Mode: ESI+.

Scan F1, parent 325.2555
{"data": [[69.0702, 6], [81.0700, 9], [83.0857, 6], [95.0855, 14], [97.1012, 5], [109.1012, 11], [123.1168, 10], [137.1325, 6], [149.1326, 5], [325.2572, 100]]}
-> Best ion formula, uncertain: C20H37OS+. Confidence 0.53. RT 5.1 min.
Annotated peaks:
325.2572 C20H37OS+ precursor
149.1326 C11H17+
137.1325 C10H17+
123.1168 C9H15+
109.1012 C8H13+
97.1012 C7H13+
95.0855 C7H11+
83.0857 C6H11+
81.0700 C6H9+
69.0702 C5H9+

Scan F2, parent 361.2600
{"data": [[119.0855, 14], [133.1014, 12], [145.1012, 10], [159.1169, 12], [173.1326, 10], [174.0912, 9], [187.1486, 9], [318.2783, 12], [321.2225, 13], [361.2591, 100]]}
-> Low-mass fragments fit 173.1326 C13H17+, 159.1169 C12H15+, 145.1012 C11H13+, 133.1014 C10H13+, 119.0855 C9H11+. RT 5.1 min.

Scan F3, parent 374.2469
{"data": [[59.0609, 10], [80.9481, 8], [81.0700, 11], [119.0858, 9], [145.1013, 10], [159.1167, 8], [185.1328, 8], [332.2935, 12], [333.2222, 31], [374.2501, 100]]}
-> Low-mass fragments fit 159.1167 C12H15+, 145.1013 C11H13+, 119.0858 C9H11+, 81.0700 C6H9+, 59.0609 C2H7N2+. RT 5.1 min.

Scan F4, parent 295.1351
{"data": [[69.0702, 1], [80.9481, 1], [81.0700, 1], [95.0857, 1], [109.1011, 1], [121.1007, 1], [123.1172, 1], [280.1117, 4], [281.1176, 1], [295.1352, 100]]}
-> Ion formula C19H19O3+; adduct and structure open. This scan alone may not settle the call. Confidence 0.91. RT 5.1 min.
Annotated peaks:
295.1352 C19H19O3+ precursor
280.1117 C18H16O3+•
121.1007 C9H13+
109.1011 C8H13+
95.0857 C7H11+
81.0700 C6H9+
69.0702 C5H9+

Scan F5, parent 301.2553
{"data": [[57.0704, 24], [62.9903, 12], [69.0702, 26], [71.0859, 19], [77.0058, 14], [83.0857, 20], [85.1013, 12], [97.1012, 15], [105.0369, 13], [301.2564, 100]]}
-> Ranked ion formulas (unconfirmed): C18H37OS+ 0.16. Low-mass fragments fit 97.1012 C7H13+, 85.1013 C6H13+, 83.0857 C6H11+, 71.0859 C5H11+, 69.0702 C5H9+, 57.0704 C4H9+. RT 5.2 min.

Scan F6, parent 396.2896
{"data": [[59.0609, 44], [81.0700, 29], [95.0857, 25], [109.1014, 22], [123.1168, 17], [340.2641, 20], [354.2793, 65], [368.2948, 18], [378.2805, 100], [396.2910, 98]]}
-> Best ion formula, uncertain: C26H38NO2+. Confidence 0.52. RT 5.2 min.
Annotated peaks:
396.2910 C26H38NO2+ precursor
378.2805 C26H36NO+ (loss of H2O)
368.2948 C25H38NO+ (loss of CO)
354.2793 C24H36NO+ (loss of C2H2O)
340.2641 C23H34NO+ (loss of C3H4O)
123.1168 C9H15+
109.1014 C8H13+
95.0857 C7H11+
81.0700 C6H9+

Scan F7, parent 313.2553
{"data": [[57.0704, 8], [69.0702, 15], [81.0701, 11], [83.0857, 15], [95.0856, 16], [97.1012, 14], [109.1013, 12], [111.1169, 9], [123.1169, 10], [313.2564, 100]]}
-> Ranked ion formulas (unconfirmed): C19H37OS+ 0.17. Low-mass fragments fit 123.1169 C9H15+, 111.1169 C8H15+, 109.1013 C8H13+, 97.1012 C7H13+, 95.0856 C7H11+, 83.0857 C6H11+, 81.0701 C6H9+, 69.0702 C5H9+, 57.0704 C4H9+. RT 5.2 min.

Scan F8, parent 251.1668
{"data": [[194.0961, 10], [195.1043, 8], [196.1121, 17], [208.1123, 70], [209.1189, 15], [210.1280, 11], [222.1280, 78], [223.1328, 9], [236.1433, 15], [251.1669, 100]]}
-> Neutral losses: C3H6 to 209.1189, C4H8 to 195.1043. RT 5.2 min.

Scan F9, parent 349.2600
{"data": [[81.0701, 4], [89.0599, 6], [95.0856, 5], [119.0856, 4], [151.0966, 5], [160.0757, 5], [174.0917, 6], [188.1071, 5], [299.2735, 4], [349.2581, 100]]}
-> Low-mass fragments fit 119.0856 C9H11+, 95.0856 C7H11+, 89.0599 C4H9O2+, 81.0701 C6H9+. Often a marker: 89.0599 (polyethylene glycol unit); isomers are possible. RT 5.2 min.

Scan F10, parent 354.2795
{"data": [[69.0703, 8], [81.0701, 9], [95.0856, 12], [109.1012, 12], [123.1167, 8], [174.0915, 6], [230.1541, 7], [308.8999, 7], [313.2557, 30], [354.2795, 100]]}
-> Best ion formula, uncertain: C24H36NO+. Confidence 0.75. RT 5.2 min.
Annotated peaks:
354.2795 C24H36NO+ precursor
230.1541 C15H20NO+
174.0915 C11H12NO+
123.1167 C9H15+
109.1012 C8H13+
95.0856 C7H11+
81.0701 C6H9+
69.0703 C5H9+

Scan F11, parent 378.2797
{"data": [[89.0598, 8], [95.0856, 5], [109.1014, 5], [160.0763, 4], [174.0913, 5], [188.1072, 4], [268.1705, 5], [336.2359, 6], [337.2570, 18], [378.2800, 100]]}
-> Best ion formula, uncertain: C26H36NO+. Confidence 0.56. RT 5.2 min.
Annotated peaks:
378.2800 C26H36NO+ precursor
268.1705 C18H22NO+
188.1072 C12H14NO+
174.0913 C11H12NO+
160.0763 C10H10NO+
109.1014 C8H13+
95.0856 C7H11+

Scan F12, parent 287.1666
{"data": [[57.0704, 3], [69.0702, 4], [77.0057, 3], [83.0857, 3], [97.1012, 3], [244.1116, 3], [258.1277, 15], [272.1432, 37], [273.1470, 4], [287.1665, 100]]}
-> Best ion formula, uncertain: C18H23O3+. May be an in-source fragment. RT 5.3 min.

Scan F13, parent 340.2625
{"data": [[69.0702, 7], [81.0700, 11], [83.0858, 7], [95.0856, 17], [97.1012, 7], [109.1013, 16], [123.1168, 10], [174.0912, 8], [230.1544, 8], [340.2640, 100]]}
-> Best ion formula, uncertain: C23H34NO+. Another ion of the same compound would help confirm this. Confidence 0.65. RT 5.3 min.
Annotated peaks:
340.2640 C23H34NO+ precursor
230.1544 C15H20NO+
174.0912 C11H12NO+
123.1168 C9H15+
109.1013 C8H13+
97.1012 C7H13+
95.0856 C7H11+
83.0858 C6H11+
81.0700 C6H9+
69.0702 C5H9+

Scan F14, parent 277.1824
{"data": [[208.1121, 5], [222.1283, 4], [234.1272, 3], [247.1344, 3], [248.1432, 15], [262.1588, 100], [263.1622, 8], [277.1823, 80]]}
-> Ranked ion formulas (unconfirmed): C14H29O3S+ 0.08. RT 5.3 min.

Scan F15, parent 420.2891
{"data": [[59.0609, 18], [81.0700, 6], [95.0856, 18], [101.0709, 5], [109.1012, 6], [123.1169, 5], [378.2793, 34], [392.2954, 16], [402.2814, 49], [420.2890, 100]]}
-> Best ion formula, uncertain: C28H38NO2+. Confidence 0.72. RT 5.3 min.
Annotated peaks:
420.2890 C28H38NO2+ precursor
402.2814 C28H36NO+ (loss of H2O)
392.2954 C27H38NO+ (loss of CO)
378.2793 C26H36NO+ (loss of C2H2O)
123.1169 C9H15+
109.1012 C8H13+
95.0856 C7H11+
81.0700 C6H9+

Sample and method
Source given for the study: environmental samples
Instrument: Q Exactive
Preparation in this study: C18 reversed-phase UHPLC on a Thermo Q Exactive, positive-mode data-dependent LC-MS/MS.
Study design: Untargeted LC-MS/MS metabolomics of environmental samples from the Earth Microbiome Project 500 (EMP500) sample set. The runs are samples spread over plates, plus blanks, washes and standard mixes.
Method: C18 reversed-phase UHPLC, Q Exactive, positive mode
Project: EMP 500 Metabolomics
